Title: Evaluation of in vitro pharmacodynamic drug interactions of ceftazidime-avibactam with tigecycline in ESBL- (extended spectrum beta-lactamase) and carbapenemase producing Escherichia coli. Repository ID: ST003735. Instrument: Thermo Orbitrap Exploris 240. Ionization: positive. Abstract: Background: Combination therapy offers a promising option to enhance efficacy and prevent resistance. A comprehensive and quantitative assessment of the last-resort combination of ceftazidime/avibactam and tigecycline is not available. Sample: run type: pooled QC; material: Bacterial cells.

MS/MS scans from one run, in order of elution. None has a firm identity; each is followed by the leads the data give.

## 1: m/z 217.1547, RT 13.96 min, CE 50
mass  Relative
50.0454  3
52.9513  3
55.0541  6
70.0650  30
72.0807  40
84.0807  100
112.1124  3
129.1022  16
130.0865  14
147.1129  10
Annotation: Small ions: 84.0807 C5H10N+, 72.0807 C4H10N+, 70.0650 C4H8N+. Formula: undetermined. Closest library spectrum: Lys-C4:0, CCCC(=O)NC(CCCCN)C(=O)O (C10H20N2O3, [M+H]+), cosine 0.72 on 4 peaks; too weak to name it.

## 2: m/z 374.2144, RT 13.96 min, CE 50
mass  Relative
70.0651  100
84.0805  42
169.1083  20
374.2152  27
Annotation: C14H28N7O5+; most likely C14H27N7O5 as [M+H]+. No structure assigned. This scan alone may not settle the call. Confidence 0.71.

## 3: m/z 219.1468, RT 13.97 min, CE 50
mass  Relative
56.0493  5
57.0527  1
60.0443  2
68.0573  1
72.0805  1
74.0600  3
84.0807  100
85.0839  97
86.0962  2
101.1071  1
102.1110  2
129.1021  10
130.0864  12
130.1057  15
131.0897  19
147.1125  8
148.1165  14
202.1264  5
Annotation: Small ions: 130.0864 C6H12NO2+, 129.1021 C6H13N2O+, 84.0807 C5H10N+. Formula: undetermined. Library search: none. The spectrum may be mixed.

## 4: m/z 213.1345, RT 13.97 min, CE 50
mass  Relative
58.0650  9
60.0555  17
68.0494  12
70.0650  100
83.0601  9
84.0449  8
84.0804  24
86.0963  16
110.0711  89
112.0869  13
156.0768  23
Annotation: Fragment formulas: 110.0711 C5H8N3+, 70.0650 C4H8N+. C9H17N4O2+; most likely C9H16N4O2 as [M+H]+. No structure assigned. Likely class: Carboxylic acids and derivatives. Confidence 0.72.

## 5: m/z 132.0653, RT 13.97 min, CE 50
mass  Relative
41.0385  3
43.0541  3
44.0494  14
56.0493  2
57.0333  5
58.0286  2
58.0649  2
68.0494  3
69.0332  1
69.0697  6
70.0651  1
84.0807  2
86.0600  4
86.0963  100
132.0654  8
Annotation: Assigned ions: 57.0333 C3H5O+, 44.0494 C2H6N+. Ion formula C5H10NO3+; adduct and structure open. Much of the strong signal is not assigned to this ion. The spectrum may be mixed.

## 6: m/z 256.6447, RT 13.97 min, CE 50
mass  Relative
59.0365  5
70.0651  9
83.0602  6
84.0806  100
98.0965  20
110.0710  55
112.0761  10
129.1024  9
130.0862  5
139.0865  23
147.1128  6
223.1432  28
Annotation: Formula: undetermined. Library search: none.

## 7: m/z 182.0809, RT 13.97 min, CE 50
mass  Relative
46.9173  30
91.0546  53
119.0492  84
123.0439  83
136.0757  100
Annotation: Neutral losses: CH2O2 to 136.0757. Tentatively Tyrosine, NC(Cc1ccc(O)cc1)C(=O)O or a related isomer (C9H11NO3, [M+H]+). Confidence 0.53.
Possible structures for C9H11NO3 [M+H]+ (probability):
- Tyrosine, NC(Cc1ccc(O)cc1)C(=O)O 37%
- 3-Hydroxyphenylalanine, NC(Cc1cccc(O)c1)C(=O)O 6%
- o-Tyrosine, NC(Cc1ccccc1O)C(=O)O 3%
- something else 54%

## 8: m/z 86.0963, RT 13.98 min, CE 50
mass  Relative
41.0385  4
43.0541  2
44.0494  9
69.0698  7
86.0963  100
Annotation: Neutral losses: NH3 to 69.0698, C3H6 to 44.0494, C2H7N to 41.0385. Main product ions: 69.0698 C5H9+, 44.0494 C2H6N+, 43.0541 C3H7+, 41.0385 C3H5+. C5H12N+; most likely C5H11N as [M+H]+. No structure assigned. Confidence 0.74.
Possible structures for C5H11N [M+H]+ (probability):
- pentan-2-imine, CCCC(C)=N 14%
- 2-methylbutan-1-imine, CCC(C)C=N 3%
- something else 83%

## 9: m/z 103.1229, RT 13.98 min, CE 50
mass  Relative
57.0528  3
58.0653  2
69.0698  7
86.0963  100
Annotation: Neutral losses: NH3 to 86.0963. [M+H]+ of C5H14N2, probably Cadaverine, NCCCCCN. Likely class: Organonitrogen compounds. Confidence 0.75.
Possible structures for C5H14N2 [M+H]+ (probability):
- Cadaverine, NCCCCCN 75%
- something else 25%

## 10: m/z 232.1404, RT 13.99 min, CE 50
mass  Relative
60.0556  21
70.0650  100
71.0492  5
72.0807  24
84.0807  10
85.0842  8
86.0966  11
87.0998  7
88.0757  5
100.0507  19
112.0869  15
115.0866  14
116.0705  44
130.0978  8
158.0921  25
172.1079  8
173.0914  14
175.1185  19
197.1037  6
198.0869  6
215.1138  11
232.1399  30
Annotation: Neutral losses: NH3 to 215.1138. Assigned ions: 116.0705 C5H10NO2+, 70.0650 C4H8N+. Tentatively Gly-Arg, N=C(N)NCCCC(NC(=O)CN)C(=O)O or a related isomer (C8H17N5O3, [M+H]+). Likely class: Carboxylic acids and derivatives. Confidence 0.65.
Possible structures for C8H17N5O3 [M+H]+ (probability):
- Gly-Arg, N=C(N)NCCCC(NC(=O)CN)C(=O)O 65%
- Arginylglycine, N=C(N)NCCCC(N)C(=O)NCC(=O)O 3%
- something else 32%

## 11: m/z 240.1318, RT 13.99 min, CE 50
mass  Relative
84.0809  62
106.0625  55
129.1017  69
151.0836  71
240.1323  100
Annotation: Tentatively lysyl-alanine, CC(NC(=O)C(N)CCCCN)C(=O)O or a related isomer (C9H19N3O3, [M+Na]+). Likely class: Carboxylic acids and derivatives. This ion alone may not settle the call. Confidence 0.60.

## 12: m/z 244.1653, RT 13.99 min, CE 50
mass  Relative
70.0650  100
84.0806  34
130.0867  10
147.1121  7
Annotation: Assigned ions: 84.0806 C5H10N+, 70.0650 C4H8N+. Tentatively Lysylproline, NCCCCC(N)C(=O)N1CCCC1C(=O)O or a related isomer (C11H21N3O3, [M+H]+). Likely class: Carboxylic acids and derivatives. Confidence 0.50.
Possible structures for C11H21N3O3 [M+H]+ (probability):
- Lysylproline, NCCCCC(N)C(=O)N1CCCC1C(=O)O 17%
- prolyllysine, NCCCCC(NC(=O)C1CCCN1)C(=O)O 14%
- something else 69%

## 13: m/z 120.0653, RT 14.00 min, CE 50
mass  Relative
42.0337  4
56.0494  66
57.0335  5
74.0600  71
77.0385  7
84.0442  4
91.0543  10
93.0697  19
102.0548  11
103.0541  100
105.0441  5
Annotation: Neutral losses: H2O to 102.0548, CH2O2 to 74.0600, CH2O2 + H2O to 56.0494. Main product ions: 102.0548 C4H8NO2+, 74.0600 C3H8NO+, 56.0494 C3H6N+. Ion formula C4H10NO3+; adduct and structure open. Likely class: Carboxylic acids and derivatives. Confidence 1.00.

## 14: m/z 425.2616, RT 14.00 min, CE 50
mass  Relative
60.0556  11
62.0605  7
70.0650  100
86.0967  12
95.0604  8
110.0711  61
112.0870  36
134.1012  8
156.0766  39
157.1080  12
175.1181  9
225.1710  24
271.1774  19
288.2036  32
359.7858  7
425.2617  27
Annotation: Fragments: 156.0766 C6H10N3O2+, 110.0711 C5H8N3+, 70.0650 C4H8N+. Tentatively CC(C)CC(NC(=O)C(N)CCCN=C(N)N)C(=O)NC(Cc1cnc[nH]1)C(=O)O or a related isomer (C18H32N8O4, [M+H]+). Likely class: Polypeptides. Confidence 0.52.
Possible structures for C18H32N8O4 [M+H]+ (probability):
- CC(C)CC(NC(=O)C(N)CCCN=C(N)N)C(=O)NC(Cc1cnc[nH]1)C(=O)O 13%
- CCC(C)C(NC(=O)C(N)CCCN=C(N)N)C(=O)NC(Cc1cnc[nH]1)C(=O)O 6%
- something else 81%

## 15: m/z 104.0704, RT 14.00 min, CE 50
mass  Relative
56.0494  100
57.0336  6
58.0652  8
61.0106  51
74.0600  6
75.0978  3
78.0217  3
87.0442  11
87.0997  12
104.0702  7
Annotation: Neutral losses: NH3 to 87.0442. C4H10NO2+; most likely C4H9NO2 as [M+H]+. No structure assigned. Confidence 0.86.
Possible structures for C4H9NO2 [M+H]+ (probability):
- (3-aminooxetan-3-yl)methanol, NC1(CO)COC1 11%
- something else 89%

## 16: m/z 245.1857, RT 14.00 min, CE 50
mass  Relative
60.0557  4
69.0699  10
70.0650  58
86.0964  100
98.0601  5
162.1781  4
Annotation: Tentatively H-Leu-Ile-OH, CCC(C)C(NC(=O)C(N)CC(C)C)C(=O)O or a related isomer (C12H24N2O3, [M+H]+). Likely class: Carboxylic acids and derivatives. Confidence 0.57.

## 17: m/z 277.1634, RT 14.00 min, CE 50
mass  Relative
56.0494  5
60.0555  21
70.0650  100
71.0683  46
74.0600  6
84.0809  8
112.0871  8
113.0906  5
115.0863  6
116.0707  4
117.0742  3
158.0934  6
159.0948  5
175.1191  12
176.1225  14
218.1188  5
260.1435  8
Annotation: Small ions: 112.0871 C5H10N3+, 84.0809 C5H10N+, 70.0650 C4H8N+. Formula: undetermined. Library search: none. The spectrum may be mixed.

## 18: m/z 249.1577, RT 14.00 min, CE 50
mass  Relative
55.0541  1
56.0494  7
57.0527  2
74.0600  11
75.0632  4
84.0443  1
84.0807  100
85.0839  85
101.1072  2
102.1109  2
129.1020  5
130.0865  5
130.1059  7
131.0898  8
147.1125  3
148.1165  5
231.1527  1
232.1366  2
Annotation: Small ions: 84.0807 C5H10N+, 74.0600 C3H8NO+, 56.0494 C3H6N+. Formula: undetermined. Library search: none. The spectrum may be mixed.

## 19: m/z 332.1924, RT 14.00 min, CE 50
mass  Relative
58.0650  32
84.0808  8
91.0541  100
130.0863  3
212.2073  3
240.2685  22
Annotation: Small ions: 91.0541 C7H7+, 84.0808 C5H10N+, 58.0650 C3H8N+. Formula: undetermined. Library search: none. The spectrum may be mixed.

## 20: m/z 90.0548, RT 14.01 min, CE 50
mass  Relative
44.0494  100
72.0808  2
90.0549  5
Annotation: Neutral losses: CH2O2 to 44.0494. Tentatively Alanine, CC(N)C(=O)O (C3H7NO2, [M+H]+). Likely class: Carboxylic acids and derivatives. Confidence 0.51.
Possible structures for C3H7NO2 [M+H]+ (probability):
- Alanine, CC(N)C(=O)O 51%
- Sarcosine, CNCC(=O)O 13%
- something else 36%

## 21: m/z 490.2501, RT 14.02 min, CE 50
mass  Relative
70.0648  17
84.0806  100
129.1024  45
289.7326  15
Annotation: C20H36N5O9+; most likely C20H35N5O9 as [M+H]+. No structure assigned. This scan alone may not settle the call. Confidence 0.89.

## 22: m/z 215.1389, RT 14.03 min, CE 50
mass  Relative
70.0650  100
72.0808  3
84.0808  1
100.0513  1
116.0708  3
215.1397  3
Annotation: Likely H-Pro-Val-OH, CC(C)C(NC(=O)C1CCCN1)C(=O)O or a close isomer (C10H18N2O3, [M+H]+). Likely class: Carboxylic acids and derivatives. Confidence 0.78.
Possible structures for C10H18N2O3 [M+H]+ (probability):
- H-Pro-Val-OH, CC(C)C(NC(=O)C1CCCN1)C(=O)O 78%
- something else 22%
